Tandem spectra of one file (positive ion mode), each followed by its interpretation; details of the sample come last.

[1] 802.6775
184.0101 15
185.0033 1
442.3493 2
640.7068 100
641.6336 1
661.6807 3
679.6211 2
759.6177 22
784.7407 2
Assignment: Ion formula C46H92NO9+; adduct and structure open. This scan alone may not settle the call. Eluted at 61.4 min.

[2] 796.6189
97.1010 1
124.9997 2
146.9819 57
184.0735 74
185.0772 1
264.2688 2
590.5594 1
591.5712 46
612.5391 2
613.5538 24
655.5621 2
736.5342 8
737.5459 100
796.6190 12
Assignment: Precursor loses C3H9N to 737.5459. Ion formula probably C44H88NNaO7P+. Class: Glycerophospholipids. Estimated probability 0.80. Eluted at 61.4 min.

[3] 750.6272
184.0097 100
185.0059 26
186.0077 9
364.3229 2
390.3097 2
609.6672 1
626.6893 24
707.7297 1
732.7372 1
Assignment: Ion formula probably C42H87NO7P+. The selected precursor is its M+2 isotope peak. Eluted at 61.5 min.

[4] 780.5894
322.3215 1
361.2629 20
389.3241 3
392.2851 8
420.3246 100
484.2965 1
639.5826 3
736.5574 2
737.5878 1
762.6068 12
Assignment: Ion formula probably C45H83NO7P+. This scan alone may not settle the call. Estimated probability 0.73. Eluted at 61.5 min.

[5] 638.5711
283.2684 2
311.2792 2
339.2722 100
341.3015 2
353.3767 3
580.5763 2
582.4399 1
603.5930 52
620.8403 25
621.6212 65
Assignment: Ion formula probably C39H76NO5+. Some main peaks are unassigned, so the spectrum may be mixed. Eluted at 61.5 min.

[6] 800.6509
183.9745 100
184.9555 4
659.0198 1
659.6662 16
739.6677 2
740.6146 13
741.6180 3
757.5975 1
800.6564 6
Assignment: Ion formula probably C46H91NO7P+. This scan alone may not settle the call. Some main peaks are unassigned, so the spectrum may be mixed. Eluted at 61.6 min.

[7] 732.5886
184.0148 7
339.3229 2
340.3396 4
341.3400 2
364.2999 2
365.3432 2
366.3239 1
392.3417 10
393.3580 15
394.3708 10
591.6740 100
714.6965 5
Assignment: Ion formula probably C41H83NO7P+. This scan alone may not settle the call. Some main peaks are unassigned, so the spectrum may be mixed. Eluted at 61.6 min.

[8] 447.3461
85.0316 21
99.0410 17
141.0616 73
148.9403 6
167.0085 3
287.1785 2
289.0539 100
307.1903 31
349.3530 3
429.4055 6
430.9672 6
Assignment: Ion formula probably C28H47O4+. Some main peaks are unassigned, so the spectrum may be mixed. Eluted at 61.6 min.

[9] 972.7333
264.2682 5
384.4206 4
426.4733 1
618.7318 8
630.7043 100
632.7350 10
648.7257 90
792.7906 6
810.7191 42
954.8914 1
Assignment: Ion C54H102NO13+, likely [M+H]+ of C54H101NO13; structure open. This scan alone may not settle the call. Estimated probability 0.92. Eluted at 61.7 min.

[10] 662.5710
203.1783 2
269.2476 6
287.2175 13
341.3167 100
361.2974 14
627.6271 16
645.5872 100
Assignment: Ion formula probably C41H76NO5+. This scan alone may not settle the call. Some main peaks are unassigned, so the spectrum may be mixed. Eluted at 61.7 min.

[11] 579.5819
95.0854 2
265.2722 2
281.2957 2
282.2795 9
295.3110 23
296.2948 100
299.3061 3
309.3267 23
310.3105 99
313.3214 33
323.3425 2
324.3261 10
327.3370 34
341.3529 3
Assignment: Likely N-[2-(heptadecanoylamino)ethyl]octadecanamide, CCCCCCCCCCCCCCCCCC(=O)NCCNC(=O)CCCCCCCCCCCCCCCC or a close isomer (C37H74N2O2, [M+H]+). Class: Fatty Acyls. Estimated probability 0.74. Eluted at 61.7 min.
Possible structures for C37H74N2O2 [M+H]+ (probability): 0.74 N-[2-(heptadecanoylamino)ethyl]octadecanamide, CCCCCCCCCCCCCCCCCC(=O)NCCNC(=O)CCCCCCCCCCCCCCCC | 0.26 not listed

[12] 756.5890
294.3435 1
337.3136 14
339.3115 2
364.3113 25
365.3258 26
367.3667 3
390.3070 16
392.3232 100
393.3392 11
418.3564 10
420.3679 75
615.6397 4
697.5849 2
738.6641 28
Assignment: Ion formula probably C43H83NO7P+. This scan alone may not settle the call. Eluted at 61.8 min.

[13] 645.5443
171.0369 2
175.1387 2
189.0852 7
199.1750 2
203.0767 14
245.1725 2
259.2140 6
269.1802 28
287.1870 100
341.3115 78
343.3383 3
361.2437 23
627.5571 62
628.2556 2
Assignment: Ion formula probably C41H73O5+. This scan alone may not settle the call. Some main peaks are unassigned, so the spectrum may be mixed. Eluted at 61.8 min.

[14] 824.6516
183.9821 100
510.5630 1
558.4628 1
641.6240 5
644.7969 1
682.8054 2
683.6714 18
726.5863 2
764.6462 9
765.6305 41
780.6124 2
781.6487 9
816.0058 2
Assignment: Ion formula probably C48H91NO7P+. This scan alone may not settle the call. Some main peaks are unassigned, so the spectrum may be mixed. Eluted at 61.9 min.

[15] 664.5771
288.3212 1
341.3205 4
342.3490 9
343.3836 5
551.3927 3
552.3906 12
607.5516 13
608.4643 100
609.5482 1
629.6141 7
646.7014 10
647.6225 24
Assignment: Ion formula probably C41H76NO5+. The selected precursor is its M+2 isotope peak. Eluted at 61.9 min.

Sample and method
Sample origin: Homo sapiens
Instrument: LTQ Orbitrap Velos
Preparation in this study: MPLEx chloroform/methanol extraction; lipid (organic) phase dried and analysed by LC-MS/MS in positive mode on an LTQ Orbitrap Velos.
Sample: method: lipidomics, positive mode; material: Calu-3 2B4 cells; treatment: MERS-CoV delta16 mutant infection; time: 18 hours
Study: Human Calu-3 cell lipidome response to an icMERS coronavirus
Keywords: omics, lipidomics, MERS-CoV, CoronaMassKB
